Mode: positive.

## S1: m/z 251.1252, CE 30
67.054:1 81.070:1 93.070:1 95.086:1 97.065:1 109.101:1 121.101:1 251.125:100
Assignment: Probably FA 12:2;O2, C12H20O4, as [M+Na]+. This ion alone may not settle the call. Retention time: 3.5 min.

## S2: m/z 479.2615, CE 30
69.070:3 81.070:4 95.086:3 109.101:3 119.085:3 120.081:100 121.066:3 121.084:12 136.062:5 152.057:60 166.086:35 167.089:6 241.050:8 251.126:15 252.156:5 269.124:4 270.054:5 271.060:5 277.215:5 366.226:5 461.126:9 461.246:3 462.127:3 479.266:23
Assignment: By mass alone: 120.081 C8H10N+. Commonly read as 120.081 (phenylalanine immonium), though other structures fit. Retention time: 3.5 min.

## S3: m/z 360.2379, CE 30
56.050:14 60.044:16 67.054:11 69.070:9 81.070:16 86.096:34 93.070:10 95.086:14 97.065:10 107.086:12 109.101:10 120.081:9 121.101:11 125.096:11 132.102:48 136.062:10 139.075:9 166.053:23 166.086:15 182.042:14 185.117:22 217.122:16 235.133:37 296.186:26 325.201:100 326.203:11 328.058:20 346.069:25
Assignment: Mass differences fit H2O + NH3 to 325.201. Ion formula probably C18H34NO6+. Retention time: 3.5 min.

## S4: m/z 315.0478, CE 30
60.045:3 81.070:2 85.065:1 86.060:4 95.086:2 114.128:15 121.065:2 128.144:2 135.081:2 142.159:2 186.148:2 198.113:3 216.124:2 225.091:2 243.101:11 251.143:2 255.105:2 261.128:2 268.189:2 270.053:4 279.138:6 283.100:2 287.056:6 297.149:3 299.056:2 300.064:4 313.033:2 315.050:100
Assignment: By mass alone: 114.128 C7H16N+, 95.086 C7H11+, 86.060 C4H8NO+, 81.070 C6H9+, 60.045 C2H6NO+. Retention time: 3.5 min.

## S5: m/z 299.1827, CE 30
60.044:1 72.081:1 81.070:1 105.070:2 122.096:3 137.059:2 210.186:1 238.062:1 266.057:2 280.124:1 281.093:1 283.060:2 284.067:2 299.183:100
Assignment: Ion formula probably C14H28NaO5+. This ion alone may not settle the call. Retention time: 3.5 min.

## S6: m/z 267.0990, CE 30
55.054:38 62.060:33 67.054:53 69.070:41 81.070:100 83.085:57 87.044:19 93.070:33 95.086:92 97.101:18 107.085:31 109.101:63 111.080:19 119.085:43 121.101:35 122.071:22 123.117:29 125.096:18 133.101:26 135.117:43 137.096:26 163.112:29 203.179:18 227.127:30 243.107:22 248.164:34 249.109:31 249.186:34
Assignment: By mass alone: 109.101 C8H13+, 95.086 C7H11+, 83.085 C6H11+, 81.070 C6H9+, 67.054 C5H7+. Retention time: 3.5 min.

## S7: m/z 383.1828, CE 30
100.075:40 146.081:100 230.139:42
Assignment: The ion is C18H32KO6+. This ion alone may not settle the call. The spectrum may be mixed. Retention time: 3.5 min.

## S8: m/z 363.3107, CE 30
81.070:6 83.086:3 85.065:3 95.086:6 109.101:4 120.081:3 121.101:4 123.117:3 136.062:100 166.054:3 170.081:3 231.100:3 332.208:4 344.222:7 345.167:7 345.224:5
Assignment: Ion formula probably C20H43O5+. This spectrum alone may not be enough to confirm it. Retention time: 3.5 min.

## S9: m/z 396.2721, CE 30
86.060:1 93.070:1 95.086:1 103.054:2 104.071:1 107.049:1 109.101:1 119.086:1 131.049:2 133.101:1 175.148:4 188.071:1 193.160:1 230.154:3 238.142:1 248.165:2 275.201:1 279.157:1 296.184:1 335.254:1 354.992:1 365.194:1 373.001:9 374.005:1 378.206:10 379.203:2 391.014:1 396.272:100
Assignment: By mass alone: 133.101 C10H13+, 107.049 C7H7O+, 104.071 C4H10NO2+, 103.054 C8H7+, 86.060 C4H8NO+. Retention time: 3.6 min.

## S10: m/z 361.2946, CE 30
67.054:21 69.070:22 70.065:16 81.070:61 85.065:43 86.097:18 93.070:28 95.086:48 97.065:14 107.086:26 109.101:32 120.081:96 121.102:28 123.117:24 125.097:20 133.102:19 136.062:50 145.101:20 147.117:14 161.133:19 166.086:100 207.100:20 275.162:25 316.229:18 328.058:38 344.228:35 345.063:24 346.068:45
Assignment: By mass alone: 120.081 C8H10N+, 109.101 C8H13+, 95.086 C7H11+, 85.065 C5H9O+, 81.070 C6H9+. Commonly read as 120.081 (phenylalanine immonium), though other structures fit. Retention time: 3.6 min.

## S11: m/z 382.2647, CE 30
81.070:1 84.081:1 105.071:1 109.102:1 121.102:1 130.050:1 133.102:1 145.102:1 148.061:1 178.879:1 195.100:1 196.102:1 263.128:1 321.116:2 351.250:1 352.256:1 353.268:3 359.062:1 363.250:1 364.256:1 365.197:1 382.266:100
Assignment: By mass alone: 148.061 C5H10NO4+, 109.102 C8H13+, 105.071 C8H9+, 84.081 C5H10N+, 81.070 C6H9+. Commonly read as 84.081 (lysine or pipecolate immonium), though other structures fit. Retention time: 3.6 min.

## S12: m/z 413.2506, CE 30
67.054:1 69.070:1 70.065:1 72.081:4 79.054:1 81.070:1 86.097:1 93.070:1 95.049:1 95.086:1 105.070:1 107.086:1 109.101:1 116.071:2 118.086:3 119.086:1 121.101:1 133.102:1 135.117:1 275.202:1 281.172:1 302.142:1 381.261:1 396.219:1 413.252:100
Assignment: By mass alone: 118.086 C5H12NO2+, 116.071 C5H10NO2+, 95.086 C7H11+, 81.070 C6H9+, 72.081 C4H10N+. Retention time: 3.6 min.

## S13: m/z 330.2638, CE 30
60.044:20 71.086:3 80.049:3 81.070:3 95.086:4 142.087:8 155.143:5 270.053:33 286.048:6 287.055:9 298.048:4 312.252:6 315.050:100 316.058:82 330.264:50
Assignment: Ion formula probably C18H36NO4+. Some main peaks are unassigned, so the spectrum may be mixed. Retention time: 3.6 min.

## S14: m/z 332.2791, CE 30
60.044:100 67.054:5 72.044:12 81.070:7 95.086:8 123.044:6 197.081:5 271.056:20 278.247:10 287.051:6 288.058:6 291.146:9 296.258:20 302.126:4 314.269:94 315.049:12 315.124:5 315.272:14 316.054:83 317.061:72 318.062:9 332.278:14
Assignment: Mass differences fit H2O to 314.269. Ion C18H38NO4+, likely [M+H]+ of C18H37NO4; structure open. The spectrum may be mixed. Retention time: 3.6 min.
Candidates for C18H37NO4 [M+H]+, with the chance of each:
- OCC(O)CCCCCCCCCCC1CCC(O)C(CO)N1 0.15
- batzellaside A, CCCCCCCCCCC(O)CC1CC(O)C(O)C(CO)N1 0.03
- not listed 0.82

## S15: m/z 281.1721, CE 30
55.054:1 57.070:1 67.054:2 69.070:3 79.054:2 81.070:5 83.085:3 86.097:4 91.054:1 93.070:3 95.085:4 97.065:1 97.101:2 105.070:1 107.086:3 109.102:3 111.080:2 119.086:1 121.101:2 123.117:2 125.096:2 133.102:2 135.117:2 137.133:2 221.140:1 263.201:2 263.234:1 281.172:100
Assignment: By mass alone: 109.102 C8H13+, 95.085 C7H11+, 86.097 C5H12N+, 83.085 C6H11+, 81.070 C6H9+. Commonly read as 86.097 (leucine or isoleucine immonium), though other structures fit. Retention time: 3.7 min.

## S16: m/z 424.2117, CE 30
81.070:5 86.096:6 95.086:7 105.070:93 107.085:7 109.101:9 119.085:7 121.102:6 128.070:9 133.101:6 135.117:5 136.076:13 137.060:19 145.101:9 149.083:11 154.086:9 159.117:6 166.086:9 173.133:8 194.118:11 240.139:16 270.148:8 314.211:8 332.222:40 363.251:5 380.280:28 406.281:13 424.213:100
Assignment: By mass alone: 154.086 C8H12NO2+, 145.101 C11H13+, 136.076 C8H10NO+, 128.070 C6H10NO2+, 105.070 C8H9+. Retention time: 3.7 min.

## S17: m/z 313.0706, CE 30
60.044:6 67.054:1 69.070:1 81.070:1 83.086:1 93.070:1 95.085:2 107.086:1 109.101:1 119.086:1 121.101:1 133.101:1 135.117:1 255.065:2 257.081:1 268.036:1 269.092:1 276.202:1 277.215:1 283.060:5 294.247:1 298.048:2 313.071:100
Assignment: Mass differences fit CH2O to 283.060. Ion C17H13O6+, likely [M+H]+ of C17H12O6; structure open. Retention time: 3.7 min.

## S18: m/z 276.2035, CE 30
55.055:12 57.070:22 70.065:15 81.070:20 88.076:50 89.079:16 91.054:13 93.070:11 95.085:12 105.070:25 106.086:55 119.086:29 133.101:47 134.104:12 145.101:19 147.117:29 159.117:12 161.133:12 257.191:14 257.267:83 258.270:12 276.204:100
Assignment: By mass alone: 95.085 C7H11+, 88.076 C4H10NO+, 81.070 C6H9+, 70.065 C4H8N+, 57.070 C4H9+. Commonly read as 70.065 (proline immonium), though other structures fit. The spectrum may be mixed. Retention time: 3.7 min.

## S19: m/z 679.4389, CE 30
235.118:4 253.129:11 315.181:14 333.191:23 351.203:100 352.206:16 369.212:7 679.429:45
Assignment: Ion formula probably C36H64NaO10+. This ion alone may not settle the call. Retention time: 3.7 min.

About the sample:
Sample origin: Medicago sativa (alfalfa silage)
Instrument: Thermo Orbitrap Exploris 120
Study design: Alfalfa silage was prepared with or without a Lactiplantibacillus plantarum BX62 inoculant and analysed by untargeted metabolomics. The study asks whether inoculation changes silage flavonoid content, which is linked to higher milk fat in goats fed the silage.
Treatment: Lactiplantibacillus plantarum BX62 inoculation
Material: alfalfa silage
Method: positive mode
Run details: sample source: BX62 Silage; chromatography: Reversed phase; Phenomenex Kinetex HILIC (50 x 2.1 mm, 2.6 μm)
Dataset: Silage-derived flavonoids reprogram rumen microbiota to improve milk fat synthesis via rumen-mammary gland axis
